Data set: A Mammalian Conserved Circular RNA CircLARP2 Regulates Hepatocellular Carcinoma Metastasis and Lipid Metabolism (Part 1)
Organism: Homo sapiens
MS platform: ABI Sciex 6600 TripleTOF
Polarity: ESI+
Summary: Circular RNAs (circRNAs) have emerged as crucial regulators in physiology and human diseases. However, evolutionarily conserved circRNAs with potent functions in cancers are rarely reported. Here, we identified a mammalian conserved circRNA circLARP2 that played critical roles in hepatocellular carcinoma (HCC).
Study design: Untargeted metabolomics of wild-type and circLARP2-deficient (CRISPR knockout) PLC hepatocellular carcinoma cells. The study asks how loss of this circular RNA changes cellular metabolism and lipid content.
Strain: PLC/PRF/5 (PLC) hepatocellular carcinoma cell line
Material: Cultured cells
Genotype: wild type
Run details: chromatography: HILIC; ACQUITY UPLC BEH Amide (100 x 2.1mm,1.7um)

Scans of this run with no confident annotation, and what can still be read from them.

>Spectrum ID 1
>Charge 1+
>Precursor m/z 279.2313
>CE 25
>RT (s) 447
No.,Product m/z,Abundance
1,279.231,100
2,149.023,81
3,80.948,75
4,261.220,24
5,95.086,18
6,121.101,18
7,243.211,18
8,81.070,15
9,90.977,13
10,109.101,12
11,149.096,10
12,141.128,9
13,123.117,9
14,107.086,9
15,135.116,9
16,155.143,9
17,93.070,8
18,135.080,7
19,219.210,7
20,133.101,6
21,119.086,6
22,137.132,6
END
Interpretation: Composition C18H31O2+; not identified further.

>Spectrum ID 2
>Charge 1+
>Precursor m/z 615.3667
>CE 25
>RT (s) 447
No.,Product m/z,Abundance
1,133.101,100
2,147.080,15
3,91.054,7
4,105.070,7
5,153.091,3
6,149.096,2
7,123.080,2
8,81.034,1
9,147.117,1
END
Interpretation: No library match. Tentative formulas, best first: C39H51O6+, score 0.86. Top candidate: [M+H]+ of C39H50O6. If C39H51O6+: assigned ions: 147.080 C10H11O+, 133.101 C10H13+, 105.070 C8H9+, 91.054 C7H7+.

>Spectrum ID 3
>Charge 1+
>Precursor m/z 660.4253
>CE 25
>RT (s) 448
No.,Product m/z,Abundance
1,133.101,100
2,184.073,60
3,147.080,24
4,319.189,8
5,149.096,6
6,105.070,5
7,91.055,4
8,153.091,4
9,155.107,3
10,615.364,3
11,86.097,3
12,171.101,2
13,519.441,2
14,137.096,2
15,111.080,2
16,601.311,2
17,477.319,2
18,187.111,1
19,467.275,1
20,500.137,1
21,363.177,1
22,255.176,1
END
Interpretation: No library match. Formula: undetermined. Fragments with one fitting formula: 149.096 C10H13O+, 147.080 C10H11O+, 133.101 C10H13+, 105.070 C8H9+.
